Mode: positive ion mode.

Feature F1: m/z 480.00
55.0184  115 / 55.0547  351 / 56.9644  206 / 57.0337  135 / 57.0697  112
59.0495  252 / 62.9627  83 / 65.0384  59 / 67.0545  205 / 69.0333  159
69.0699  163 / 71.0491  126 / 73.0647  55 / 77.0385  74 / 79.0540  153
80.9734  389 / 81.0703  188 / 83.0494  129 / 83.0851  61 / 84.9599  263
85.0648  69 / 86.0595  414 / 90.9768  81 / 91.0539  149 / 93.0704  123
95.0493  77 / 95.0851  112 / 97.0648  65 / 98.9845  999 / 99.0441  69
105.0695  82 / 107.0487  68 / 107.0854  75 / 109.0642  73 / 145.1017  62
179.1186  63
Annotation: Low-mass fragments fit 145.1017 C11H13+, 107.0854 C8H11+, 99.0441 C5H7O2+, 97.0648 C6H9O+, 95.0493 C6H7O+, 93.0704 C7H9+, 91.0539 C7H7+, 85.0648 C5H9O+, 83.0494 C5H7O+, 81.0703 C6H9+, 79.0540 C6H7+, 77.0385 C6H5+, 73.0647 C4H9O+, 71.0491 C4H7O+, 69.0699 C5H9+, 69.0333 C4H5O+, 67.0545 C5H7+, 65.0384 C5H5+, 59.0495 C3H7O+, 57.0697 C4H9+, 57.0337 C3H5O+, 55.0547 C4H7+. Retention 7.0 min.

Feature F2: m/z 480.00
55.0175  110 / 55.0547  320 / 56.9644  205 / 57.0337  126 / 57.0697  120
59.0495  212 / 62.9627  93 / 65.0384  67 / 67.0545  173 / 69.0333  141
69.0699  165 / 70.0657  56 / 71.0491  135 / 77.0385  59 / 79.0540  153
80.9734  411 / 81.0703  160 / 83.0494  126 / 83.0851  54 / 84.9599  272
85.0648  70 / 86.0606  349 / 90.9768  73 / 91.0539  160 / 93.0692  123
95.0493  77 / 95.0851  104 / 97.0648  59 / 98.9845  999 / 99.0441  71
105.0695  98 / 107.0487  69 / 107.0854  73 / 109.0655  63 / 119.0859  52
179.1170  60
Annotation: Low-mass fragments fit 119.0859 C9H11+, 107.0854 C8H11+, 99.0441 C5H7O2+, 97.0648 C6H9O+, 95.0493 C6H7O+, 91.0539 C7H7+, 85.0648 C5H9O+, 83.0494 C5H7O+, 81.0703 C6H9+, 79.0540 C6H7+, 77.0385 C6H5+, 71.0491 C4H7O+, 69.0699 C5H9+, 69.0333 C4H5O+, 67.0545 C5H7+, 65.0384 C5H5+, 59.0495 C3H7O+, 57.0697 C4H9+, 57.0337 C3H5O+, 55.0547 C4H7+, 55.0175 C3H3O+. Often a marker: 91.0539 (benzyl or tropylium); isomers are possible. Retention 7.0 min.

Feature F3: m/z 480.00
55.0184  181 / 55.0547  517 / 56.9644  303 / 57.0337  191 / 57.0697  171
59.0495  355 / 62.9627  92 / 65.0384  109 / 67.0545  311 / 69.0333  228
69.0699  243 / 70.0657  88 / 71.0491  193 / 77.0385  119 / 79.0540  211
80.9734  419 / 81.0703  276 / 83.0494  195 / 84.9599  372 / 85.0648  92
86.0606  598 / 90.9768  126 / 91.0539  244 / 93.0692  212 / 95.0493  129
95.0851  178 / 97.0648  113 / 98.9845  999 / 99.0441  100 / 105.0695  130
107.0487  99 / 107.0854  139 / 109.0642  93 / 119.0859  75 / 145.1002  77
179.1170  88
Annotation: Low-mass fragments fit 119.0859 C9H11+, 107.0854 C8H11+, 99.0441 C5H7O2+, 97.0648 C6H9O+, 95.0493 C6H7O+, 91.0539 C7H7+, 85.0648 C5H9O+, 83.0494 C5H7O+, 81.0703 C6H9+, 79.0540 C6H7+, 77.0385 C6H5+, 71.0491 C4H7O+, 69.0699 C5H9+, 69.0333 C4H5O+, 67.0545 C5H7+, 65.0384 C5H5+, 59.0495 C3H7O+, 57.0697 C4H9+, 57.0337 C3H5O+, 55.0547 C4H7+. Often a marker: 91.0539 (benzyl or tropylium); isomers are possible. Retention 7.0 min.

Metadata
Organism listed for the study: Water
Preparation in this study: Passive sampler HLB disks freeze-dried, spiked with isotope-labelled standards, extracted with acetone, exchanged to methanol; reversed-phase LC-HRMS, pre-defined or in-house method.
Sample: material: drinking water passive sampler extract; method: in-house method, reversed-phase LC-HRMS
